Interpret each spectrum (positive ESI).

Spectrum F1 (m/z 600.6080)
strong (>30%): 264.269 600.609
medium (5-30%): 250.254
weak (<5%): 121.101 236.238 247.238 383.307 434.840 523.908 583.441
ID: A weak lead: Cer 41:1;O2, C41H81NO3, [M+H-2H2O]+. This ion alone may not settle the call. It comes off at 8.7 min.
Peak formulas, by exact mass: 250.254 C17H32N+; 264.269 C18H34N+; 600.609 C41H78NO+ (precursor)

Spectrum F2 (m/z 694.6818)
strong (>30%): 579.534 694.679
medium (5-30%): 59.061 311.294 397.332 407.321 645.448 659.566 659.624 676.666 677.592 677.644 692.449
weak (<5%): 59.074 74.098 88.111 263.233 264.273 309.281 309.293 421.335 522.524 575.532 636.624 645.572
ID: Reads as inorganic or metal-containing ion. This scan alone may not settle the call. It comes off at 8.7 min.

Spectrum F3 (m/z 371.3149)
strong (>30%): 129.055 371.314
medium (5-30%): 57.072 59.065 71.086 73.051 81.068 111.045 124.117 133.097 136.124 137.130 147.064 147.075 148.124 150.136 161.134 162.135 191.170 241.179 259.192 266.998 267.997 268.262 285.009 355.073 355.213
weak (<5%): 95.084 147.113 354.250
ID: Ion formula C22H43O4+; adduct and structure open. It comes off at 8.8 min.

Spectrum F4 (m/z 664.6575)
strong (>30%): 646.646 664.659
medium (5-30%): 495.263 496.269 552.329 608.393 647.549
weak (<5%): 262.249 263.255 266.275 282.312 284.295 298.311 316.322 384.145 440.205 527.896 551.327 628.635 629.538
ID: Neutral losses: H2O to 646.646. Candidate ion formulas, none certain: C43H86NO3+ 0.89. If right, neutral C43H85NO3, [M+H]+. Assuming C43H86NO3+: fragment formulas: 646.646 C43H84NO2+, 628.635 C43H82NO+, 298.311 C19H40NO+. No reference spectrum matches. It comes off at 8.8 min.

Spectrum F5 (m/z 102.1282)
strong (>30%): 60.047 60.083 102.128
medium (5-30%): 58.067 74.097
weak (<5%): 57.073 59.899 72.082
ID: Ion formula probably C6H16N+. It comes off at 8.9 min.

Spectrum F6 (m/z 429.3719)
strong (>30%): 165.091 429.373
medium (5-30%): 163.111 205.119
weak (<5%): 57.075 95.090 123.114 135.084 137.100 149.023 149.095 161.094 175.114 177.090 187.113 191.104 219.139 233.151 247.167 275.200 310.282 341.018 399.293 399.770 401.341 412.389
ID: Ion formula probably C29H49O2+. This scan alone may not settle the call. It comes off at 8.9 min.
Peak formulas, by exact mass: 149.095 C10H13O+; 163.111 C11H15O+; 165.091 C10H13O2+; 177.090 C11H13O2+; 219.139 C14H19O2+; 401.341 C27H45O2+; 429.373 C29H49O2+ (precursor)
Chance of each structure: Cc1c(C)c2c(c(C)c1O)CCC(C)(C=CCC(C)CCCC(C)CCCC(C)C)O2 as [M+H]+ (0.11); Cc1c(C)c2c(c(C)c1O)CCC(C)(CCCC(C)CCCC(C)CCCC(C)(C)O)O2 as [M+H-H2O]+ (0.05); something else (0.84)

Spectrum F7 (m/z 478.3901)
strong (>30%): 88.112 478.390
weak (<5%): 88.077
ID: Ion formula probably C29H52NO4+. It comes off at 8.9 min.
Peak formulas, by exact mass: 88.112 C5H14N+; 478.390 C29H52NO4+ (precursor)

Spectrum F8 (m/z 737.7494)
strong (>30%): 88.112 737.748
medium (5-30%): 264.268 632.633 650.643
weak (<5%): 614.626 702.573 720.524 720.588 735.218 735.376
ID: Small ions: 88.112 C5H14N+. Candidate ion formulas, none certain: C47H97N2O3+ 0.22. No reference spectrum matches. It comes off at 8.9 min.

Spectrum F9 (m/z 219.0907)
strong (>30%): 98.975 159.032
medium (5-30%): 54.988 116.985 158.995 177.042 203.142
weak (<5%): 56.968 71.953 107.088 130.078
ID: Reads as metal adduct ion. It comes off at 9.1 min.

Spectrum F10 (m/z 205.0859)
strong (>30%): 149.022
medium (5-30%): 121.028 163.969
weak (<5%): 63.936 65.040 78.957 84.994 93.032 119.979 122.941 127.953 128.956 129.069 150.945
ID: [M+H-H2O]+ of C12H14O4; probably Monobutyl phthalate, CCCCOC(=O)c1ccccc1C(=O)O or a near isomer. Likely class: Benzene and substituted derivatives. It comes off at 9.2 min.
Peak formulas, by exact mass: 121.028 C7H5O2+; 149.022 C8H5O3+
Chance of each structure for C12H14O4 [M+H-H2O]+: Monobutyl phthalate, CCCCOC(=O)c1ccccc1C(=O)O (0.40); something else (0.60)

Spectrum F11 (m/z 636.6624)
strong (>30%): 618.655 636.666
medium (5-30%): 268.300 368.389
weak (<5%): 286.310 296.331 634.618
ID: [M+H]+ of C42H85NO2; a weak lead is N-[(2S,3R)-3-hydroxyoctadecan-2-yl]tetracosanamide, CCCCCCCCCCCCCCCCCCCCCCCC(=O)NC(C)C(O)CCCCCCCCCCCCCCC or something close to it. It comes off at 9.3 min.
Peak formulas, by exact mass: 268.300 C18H38N+; 286.310 C18H40NO+; 368.389 C24H50NO+; 618.655 C42H84NO+; 636.666 C42H86NO2+ (precursor)
Chance of each structure for C42H85NO2 [M+H]+: N-[(2S,3R)-3-hydroxyoctadecan-2-yl]tetracosanamide, CCCCCCCCCCCCCCCCCCCCCCCC(=O)NC(C)C(O)CCCCCCCCCCCCCCC (0.53); N-(1-hydroxyoctadecan-2-yl)tetracosanamide, CCCCCCCCCCCCCCCCCCCCCCCC(=O)NC(CO)CCCCCCCCCCCCCCCC (0.05); something else (0.42)

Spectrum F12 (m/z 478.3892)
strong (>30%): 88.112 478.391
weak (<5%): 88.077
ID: Ion formula probably C29H52NO4+. Likely class: Steroids and steroid derivatives. It comes off at 9.6 min.
Peak formulas, by exact mass: 88.112 C5H14N+; 478.391 C29H52NO4+ (precursor)

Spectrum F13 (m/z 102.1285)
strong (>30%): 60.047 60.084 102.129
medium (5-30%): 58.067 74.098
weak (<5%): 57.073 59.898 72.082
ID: Ion formula probably C6H16N+. Some main peaks are unassigned, so the spectrum may be mixed. It comes off at 9.6 min.

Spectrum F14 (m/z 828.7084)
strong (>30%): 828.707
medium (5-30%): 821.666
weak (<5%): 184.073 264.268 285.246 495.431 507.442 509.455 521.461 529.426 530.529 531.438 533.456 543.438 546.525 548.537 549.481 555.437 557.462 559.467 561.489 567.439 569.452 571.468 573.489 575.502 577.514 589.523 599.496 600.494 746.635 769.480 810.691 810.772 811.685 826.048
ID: Ion formula probably C52H94NO6+. This scan alone may not settle the call. It comes off at 9.7 min.
Peak formulas, by exact mass: 184.073 C9H12O4+•; 264.268 C18H34N+; 509.455 C32H61O4+; 529.426 C34H57O4+; 530.529 C36H68NO+; 531.438 C34H59O4+; 533.456 C34H61O4+; 543.438 C35H59O4+; 546.525 C36H68NO2+; 548.537 C36H70NO2+; 555.437 C36H59O4+; 561.489 C36H65O4+; 571.468 C37H63O4+; 573.489 C37H65O4+; 575.502 C37H67O4+; 600.494 C38H66NO4+; 810.691 C52H92NO5+; 811.685 C52H91O6+; 828.707 C52H94NO6+ (precursor)

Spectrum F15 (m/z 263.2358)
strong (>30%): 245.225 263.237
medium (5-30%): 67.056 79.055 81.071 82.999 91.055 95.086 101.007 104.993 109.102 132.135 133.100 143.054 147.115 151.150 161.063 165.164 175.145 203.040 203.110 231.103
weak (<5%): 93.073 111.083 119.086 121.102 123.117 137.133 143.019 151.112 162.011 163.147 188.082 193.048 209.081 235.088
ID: Ion formula C18H31O+; adduct and structure open. This scan alone may not settle the call. It comes off at 9.9 min.

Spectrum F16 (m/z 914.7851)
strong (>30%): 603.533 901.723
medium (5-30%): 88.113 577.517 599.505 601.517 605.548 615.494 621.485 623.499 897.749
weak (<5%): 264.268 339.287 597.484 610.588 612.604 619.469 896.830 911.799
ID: Ion formula probably C57H104NO7+. It comes off at 10.0 min.
Peak formulas, by exact mass: 339.287 C21H39O3+; 577.517 C37H69O4+; 597.484 C39H65O4+; 599.505 C39H67O4+; 601.517 C39H69O4+; 603.533 C39H71O4+; 605.548 C39H73O4+; 615.494 C39H67O5+; 897.749 C57H101O7+

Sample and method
Preparation in this study: Serum lipid extraction.
Sample metadata: run type: pooled QC; method: LC-QTOF positive mode
Data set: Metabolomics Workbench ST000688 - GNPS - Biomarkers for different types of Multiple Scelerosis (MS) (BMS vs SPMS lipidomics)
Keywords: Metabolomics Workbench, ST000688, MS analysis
